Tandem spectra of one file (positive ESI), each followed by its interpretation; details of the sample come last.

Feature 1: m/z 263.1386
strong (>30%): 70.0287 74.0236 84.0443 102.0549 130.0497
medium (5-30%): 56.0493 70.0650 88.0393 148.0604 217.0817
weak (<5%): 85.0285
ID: Best ion formula, uncertain: C14H19N2O3+. May be an in-source fragment. (p = 0.81) The spectrum may be mixed. Retention 12.7 min. Energy setting: 50.
Annotated peaks: 56.0493 C3H6N+; 70.0287 C3H4NO+; 70.0650 C4H8N+; 74.0236 C2H4NO2+; 84.0443 C4H6NO+; 88.0393 C3H6NO2+; 102.0549 C4H8NO2+; 130.0497 C5H8NO3+

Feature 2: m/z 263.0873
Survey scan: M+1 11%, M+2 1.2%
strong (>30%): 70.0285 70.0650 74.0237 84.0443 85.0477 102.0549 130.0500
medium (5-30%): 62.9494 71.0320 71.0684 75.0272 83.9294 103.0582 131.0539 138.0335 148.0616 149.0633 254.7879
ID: [M+H]+ of C9H14N2O7; a weak lead is Asp-Glu, NC(CC(=O)O)C(=O)NC(CCC(=O)O)C(=O)O or something close to it. (p = 0.58). Retention 12.7 min. Energy setting: 50.
Annotated peaks: 70.0285 C3H4NO+; 70.0650 C4H8N+; 74.0237 C2H4NO2+; 84.0443 C4H6NO+; 102.0549 C4H8NO2+; 130.0500 C5H8NO3+
Structure candidates for C9H14N2O7 [M+H]+, most likely first: beta-Asp-Glu, NC(CC(=O)NC(CCC(=O)O)C(=O)O)C(=O)O, p=0.09; Glutamylaspartate, NC(CCC(=O)NC(CC(=O)O)C(=O)O)C(=O)O, p=0.07; Asp-Glu, NC(CC(=O)O)C(=O)NC(CCC(=O)O)C(=O)O, p=0.06; NC(CCC(=O)O)C(=O)NC(CC(=O)O)C(=O)O, p=0.03; something else, p=0.75

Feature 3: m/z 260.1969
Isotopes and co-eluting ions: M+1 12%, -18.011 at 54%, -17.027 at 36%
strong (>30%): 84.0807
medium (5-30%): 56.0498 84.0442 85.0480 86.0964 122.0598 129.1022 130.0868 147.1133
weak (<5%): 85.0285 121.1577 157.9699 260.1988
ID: [M+H]+ of C12H25N3O3; a weak lead is H-Lys-Leu-OH, CC(C)CC(NC(=O)C(N)CCCCN)C(=O)O or something close to it. Likely class: Carboxylic acids and derivatives. (p = 0.55). Retention 12.7 min. Energy setting: 50.
Annotated peaks: 56.0498 C3H6N+; 84.0442 C4H6NO+; 84.0807 C5H10N+; 85.0285 C4H5O2+; 86.0964 C5H12N+; 122.0598 C7H8NO+; 129.1022 C6H13N2O+; 130.0868 C6H12NO2+; 147.1133 C6H15N2O2+; 260.1988 C12H26N3O3+ precursor
Structure candidates for C12H25N3O3 [M+H]+, most likely first: H-Lys-Leu-OH, CC(C)CC(NC(=O)C(N)CCCCN)C(=O)O, p=0.55; Lysyl-Isoleucine, CCC(C)C(NC(=O)C(N)CCCCN)C(=O)O, p=0.04; something else, p=0.41

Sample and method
Sample origin: Escherichia coli
Acquired on: Thermo Orbitrap Exploris 240
Strain: clinical isolate
Material: culture supernatant
Dose: 4x MIC
Time: 0 h
Data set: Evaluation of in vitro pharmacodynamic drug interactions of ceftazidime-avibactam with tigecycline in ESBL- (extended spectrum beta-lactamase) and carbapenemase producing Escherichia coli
